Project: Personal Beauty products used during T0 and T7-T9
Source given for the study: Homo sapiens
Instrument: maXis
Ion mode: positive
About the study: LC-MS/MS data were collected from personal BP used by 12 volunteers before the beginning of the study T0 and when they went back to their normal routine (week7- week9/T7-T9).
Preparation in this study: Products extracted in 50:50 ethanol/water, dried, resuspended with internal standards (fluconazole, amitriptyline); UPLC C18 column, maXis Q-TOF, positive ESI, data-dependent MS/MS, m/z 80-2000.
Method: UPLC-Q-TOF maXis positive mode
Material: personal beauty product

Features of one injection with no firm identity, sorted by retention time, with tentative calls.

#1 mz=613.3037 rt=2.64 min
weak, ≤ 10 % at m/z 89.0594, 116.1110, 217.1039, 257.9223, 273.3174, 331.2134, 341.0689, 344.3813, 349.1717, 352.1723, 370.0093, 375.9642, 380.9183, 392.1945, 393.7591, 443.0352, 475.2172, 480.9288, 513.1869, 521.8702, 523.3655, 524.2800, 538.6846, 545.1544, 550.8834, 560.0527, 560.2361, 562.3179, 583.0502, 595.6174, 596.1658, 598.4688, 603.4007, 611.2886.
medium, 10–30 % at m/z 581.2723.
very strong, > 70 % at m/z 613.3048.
Ion formula probably C35H41N4O6+. This scan alone may not settle the call.

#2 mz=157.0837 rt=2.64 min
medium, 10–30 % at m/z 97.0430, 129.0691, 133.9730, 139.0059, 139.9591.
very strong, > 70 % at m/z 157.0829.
Ion formula probably C6H14NaO3+. This ion alone may not settle the call.

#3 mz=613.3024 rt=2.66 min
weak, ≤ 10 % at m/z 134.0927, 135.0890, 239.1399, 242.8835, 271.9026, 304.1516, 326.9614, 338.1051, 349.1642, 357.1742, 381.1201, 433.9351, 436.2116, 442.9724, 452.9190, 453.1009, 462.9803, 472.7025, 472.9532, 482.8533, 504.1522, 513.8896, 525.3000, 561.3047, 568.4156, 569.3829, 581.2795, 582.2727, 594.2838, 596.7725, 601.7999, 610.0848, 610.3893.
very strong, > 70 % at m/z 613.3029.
Ion formula probably C35H41N4O6+. This scan alone may not settle the call.

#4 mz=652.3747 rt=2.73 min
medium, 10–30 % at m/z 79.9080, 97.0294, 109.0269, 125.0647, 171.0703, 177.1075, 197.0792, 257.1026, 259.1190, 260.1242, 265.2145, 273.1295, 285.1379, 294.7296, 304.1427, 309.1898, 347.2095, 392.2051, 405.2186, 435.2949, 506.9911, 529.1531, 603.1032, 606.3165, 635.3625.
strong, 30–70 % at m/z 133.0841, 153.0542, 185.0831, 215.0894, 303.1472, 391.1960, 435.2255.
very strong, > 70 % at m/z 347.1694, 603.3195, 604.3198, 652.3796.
Small ions: 97.0294 C5H5O2+. No confident formula. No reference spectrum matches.

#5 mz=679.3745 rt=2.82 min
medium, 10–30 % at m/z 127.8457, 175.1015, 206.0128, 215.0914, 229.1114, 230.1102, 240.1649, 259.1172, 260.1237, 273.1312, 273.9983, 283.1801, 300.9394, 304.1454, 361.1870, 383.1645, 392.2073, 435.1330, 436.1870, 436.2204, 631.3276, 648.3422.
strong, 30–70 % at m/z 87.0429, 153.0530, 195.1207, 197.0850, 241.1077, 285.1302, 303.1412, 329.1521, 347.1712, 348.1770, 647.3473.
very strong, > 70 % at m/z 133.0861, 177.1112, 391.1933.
Mass differences fit CH4O to 647.3473. Small ions: 87.0429 C4H7O2+. No confident formula. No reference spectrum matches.

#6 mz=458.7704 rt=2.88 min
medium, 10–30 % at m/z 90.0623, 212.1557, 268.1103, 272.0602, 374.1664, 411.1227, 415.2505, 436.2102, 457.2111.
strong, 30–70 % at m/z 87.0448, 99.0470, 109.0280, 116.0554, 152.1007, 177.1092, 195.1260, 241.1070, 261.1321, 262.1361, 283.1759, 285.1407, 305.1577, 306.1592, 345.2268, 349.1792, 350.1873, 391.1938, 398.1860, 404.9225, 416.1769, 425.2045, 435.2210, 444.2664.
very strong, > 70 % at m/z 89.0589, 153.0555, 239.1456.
Small ions: 89.0589 C4H9O2+, 87.0448 C4H7O2+. Commonly read as 89.0589 (polyethylene glycol unit), though other structures fit. No confident formula. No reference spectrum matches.

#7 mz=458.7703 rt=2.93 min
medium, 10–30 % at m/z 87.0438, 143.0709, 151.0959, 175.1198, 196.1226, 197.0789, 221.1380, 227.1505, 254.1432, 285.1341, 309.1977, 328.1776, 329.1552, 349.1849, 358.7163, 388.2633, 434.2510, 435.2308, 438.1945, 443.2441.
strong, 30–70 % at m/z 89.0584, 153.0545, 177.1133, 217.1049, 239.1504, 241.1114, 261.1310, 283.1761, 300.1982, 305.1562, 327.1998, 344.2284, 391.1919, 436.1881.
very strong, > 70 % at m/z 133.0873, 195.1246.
Small ions: 89.0584 C4H9O2+, 87.0438 C4H7O2+. Commonly read as 89.0584 (polyethylene glycol unit), though other structures fit. No confident formula. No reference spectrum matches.

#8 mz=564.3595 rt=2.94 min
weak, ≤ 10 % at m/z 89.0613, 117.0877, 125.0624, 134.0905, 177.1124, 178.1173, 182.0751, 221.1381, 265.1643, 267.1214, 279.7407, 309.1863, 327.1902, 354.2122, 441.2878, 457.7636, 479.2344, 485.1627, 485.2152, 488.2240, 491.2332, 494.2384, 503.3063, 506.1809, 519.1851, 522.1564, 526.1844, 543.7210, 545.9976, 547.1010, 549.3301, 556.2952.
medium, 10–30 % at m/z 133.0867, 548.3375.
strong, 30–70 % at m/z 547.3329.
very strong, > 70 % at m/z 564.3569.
Likely dodecaethylene glycol, OCCOCCOCCOCCOCCOCCOCCOCCOCCOCCOCCOCCO (C24H50O13, [M+NH4]+). This scan alone may not settle the call. Confidence 0.79.
Annotated peaks: 133.0867 C6H13O3+ (piece *CCOCCOCCO) | 177.1124 C8H17O4+ (piece *CCOCCOCCOCCO) | 221.1381 C10H21O5+ (piece *CCOCCOCCOCCOCCO) | 265.1643 C12H25O6+ (piece *CCOCCOCCOCCOCCOCCO) | 267.1214 C14H19O5+ | 309.1863 C21H25O2+ | 503.3063 C22H47O12+ (piece *OCCOCCOCCOCCOCCOCCOCCOCCOCCOCCOCCO) | 547.3329 C24H51O13+ (NH3 lost) | 564.3569 C24H54NO13+ precursor
Ranked candidates for C24H50O13 [M+NH4]+: dodecaethylene glycol, OCCOCCOCCOCCOCCOCCOCCOCCOCCOCCOCCOCCO, p=0.79 | none of these, p=0.21

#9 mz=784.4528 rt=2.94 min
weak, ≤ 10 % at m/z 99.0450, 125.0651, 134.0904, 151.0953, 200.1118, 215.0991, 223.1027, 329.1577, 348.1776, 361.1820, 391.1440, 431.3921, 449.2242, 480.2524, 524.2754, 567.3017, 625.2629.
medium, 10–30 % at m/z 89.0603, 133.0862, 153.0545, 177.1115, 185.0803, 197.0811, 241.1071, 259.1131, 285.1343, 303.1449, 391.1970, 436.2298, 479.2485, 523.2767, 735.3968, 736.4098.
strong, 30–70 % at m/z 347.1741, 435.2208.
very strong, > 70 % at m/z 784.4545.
Small ions: 99.0450 C5H7O2+, 89.0603 C4H9O2+. Commonly read as 89.0603 (polyethylene glycol unit), though other structures fit. No confident formula. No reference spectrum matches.

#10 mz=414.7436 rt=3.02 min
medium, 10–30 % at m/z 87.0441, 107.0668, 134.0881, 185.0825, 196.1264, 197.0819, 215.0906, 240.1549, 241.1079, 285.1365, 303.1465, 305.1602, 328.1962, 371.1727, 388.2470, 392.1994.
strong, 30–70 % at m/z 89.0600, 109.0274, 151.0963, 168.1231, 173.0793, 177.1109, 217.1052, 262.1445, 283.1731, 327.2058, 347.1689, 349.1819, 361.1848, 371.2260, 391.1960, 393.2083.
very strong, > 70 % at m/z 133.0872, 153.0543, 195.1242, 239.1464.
Small ions: 89.0600 C4H9O2+, 87.0441 C4H7O2+. Commonly read as 89.0600 (polyethylene glycol unit), though other structures fit. No confident formula. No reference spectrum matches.

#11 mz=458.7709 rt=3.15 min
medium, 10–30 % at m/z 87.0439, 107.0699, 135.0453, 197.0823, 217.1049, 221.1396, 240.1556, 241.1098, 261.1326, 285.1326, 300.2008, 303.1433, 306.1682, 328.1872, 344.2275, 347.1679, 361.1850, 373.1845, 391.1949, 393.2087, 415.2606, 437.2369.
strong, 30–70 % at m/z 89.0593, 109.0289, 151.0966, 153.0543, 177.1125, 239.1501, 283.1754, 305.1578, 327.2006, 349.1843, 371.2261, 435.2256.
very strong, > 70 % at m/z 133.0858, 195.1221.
Small ions: 107.0699 C4H11O3+, 89.0593 C4H9O2+, 87.0439 C4H7O2+. Commonly read as 89.0593 (polyethylene glycol unit), though other structures fit. No confident formula. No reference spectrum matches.

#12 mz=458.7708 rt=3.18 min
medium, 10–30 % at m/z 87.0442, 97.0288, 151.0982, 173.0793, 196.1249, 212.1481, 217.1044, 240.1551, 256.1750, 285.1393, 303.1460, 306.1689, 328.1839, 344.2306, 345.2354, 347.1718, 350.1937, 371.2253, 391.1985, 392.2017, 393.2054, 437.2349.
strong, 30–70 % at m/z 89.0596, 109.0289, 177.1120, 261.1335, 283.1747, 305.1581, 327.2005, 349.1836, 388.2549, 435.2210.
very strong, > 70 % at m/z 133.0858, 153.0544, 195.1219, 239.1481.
Small ions: 89.0596 C4H9O2+, 87.0442 C4H7O2+. Commonly read as 89.0596 (polyethylene glycol unit), though other structures fit. No confident formula. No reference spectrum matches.

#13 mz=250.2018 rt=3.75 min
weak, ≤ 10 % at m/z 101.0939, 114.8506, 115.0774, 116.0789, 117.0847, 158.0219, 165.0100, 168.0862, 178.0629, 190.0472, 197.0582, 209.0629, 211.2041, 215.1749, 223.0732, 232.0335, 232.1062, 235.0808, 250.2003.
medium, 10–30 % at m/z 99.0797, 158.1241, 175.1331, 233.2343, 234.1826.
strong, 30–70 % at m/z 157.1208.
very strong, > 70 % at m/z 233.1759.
Ion formula probably C12H28NO4+. This ion alone may not settle the call. Confidence 0.89.
Annotated peaks: 99.0797 C6H11O+ | 157.1208 C9H17O2+ (C3H11NO2 lost) | 175.1331 C9H19O3+ (C3H9NO lost) | 233.1759 C12H25O4+ (NH3 lost) | 250.2003 C12H28NO4+ precursor

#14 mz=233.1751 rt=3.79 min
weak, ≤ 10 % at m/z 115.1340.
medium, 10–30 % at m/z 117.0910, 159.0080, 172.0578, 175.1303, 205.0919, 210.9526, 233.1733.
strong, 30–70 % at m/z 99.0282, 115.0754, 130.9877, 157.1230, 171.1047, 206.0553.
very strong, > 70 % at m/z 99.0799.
The ion is C12H25O4+. This scan alone may not settle the call.

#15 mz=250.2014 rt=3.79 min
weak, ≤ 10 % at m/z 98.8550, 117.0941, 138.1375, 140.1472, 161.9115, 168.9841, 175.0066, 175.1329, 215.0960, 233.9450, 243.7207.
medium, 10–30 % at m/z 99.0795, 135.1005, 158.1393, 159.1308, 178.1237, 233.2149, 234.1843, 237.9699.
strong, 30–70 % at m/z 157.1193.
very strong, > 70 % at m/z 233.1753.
Ion formula probably C12H28NO4+. This ion alone may not settle the call. Confidence 0.82.
Annotated peaks: 99.0795 C6H11O+ | 135.1005 C6H15O3+ | 175.1329 C9H19O3+ (C3H9NO lost) | 233.1753 C12H25O4+ (NH3 lost)

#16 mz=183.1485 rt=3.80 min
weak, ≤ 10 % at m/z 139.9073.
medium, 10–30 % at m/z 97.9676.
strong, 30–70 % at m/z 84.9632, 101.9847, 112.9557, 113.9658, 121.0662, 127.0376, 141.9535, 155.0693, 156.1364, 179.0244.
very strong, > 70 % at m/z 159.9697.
The ion is C10H19N2O+. This scan alone may not settle the call. Much of the strong signal is not assigned to this ion.
